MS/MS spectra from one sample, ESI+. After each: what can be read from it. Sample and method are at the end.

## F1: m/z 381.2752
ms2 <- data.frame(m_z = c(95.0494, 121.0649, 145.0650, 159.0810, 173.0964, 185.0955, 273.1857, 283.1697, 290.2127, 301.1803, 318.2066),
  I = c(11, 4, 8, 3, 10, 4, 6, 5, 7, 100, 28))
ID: Small ions: 95.0494 C6H7O+. Ranked ion formulas (unconfirmed): C21H37N2O4+, score 0.28. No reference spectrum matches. It comes off at 9.0 min.

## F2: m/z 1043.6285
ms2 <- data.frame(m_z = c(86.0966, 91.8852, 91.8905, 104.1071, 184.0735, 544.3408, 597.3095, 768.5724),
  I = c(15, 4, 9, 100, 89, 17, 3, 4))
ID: Small ions: 104.1071 C5H14NO+, 86.0966 C5H12N+. No confident formula. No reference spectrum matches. It comes off at 10.8 min.

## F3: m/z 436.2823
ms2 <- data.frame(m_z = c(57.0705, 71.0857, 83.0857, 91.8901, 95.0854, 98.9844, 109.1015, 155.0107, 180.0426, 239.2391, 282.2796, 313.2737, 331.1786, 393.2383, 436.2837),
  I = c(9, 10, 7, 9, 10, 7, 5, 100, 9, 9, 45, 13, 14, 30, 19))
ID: Likely the lipid LPE 16:0 (C21H44NO7P, [M+H-H2O]+). Confidence 0.73. It comes off at 10.9 min.
Peak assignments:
  57.0705 = C4H9+
  71.0857 = C5H11+
  83.0857 = C6H11+
  95.0854 = C7H11+
  98.9844 = H4O4P+
  109.1015 = C8H13+
  155.0107 = C3H8O5P+
  180.0426 = C5H11NO4P+
  282.2796 = C18H36NO+
  313.2737 = C19H37O3+
  436.2837 = C21H43NO6P+ (precursor)

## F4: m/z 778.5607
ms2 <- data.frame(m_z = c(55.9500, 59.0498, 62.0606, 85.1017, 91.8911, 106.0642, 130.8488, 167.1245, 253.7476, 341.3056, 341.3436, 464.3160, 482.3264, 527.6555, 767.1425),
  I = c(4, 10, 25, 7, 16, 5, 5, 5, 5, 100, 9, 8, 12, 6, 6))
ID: Small ions: 85.1017 C6H13+, 62.0606 C2H8NO+. No confident formula. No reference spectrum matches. It comes off at 11.4 min.

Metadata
MS platform: Q Exactive
Study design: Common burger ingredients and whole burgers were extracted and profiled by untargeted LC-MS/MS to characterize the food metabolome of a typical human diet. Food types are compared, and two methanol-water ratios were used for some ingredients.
Sample: material: Mayonnaise; extract: methanol-water 1:1; method: reverse phase C18, positive ESI, Q Exactive
Data set: Burger ingredients common human diet
Keywords: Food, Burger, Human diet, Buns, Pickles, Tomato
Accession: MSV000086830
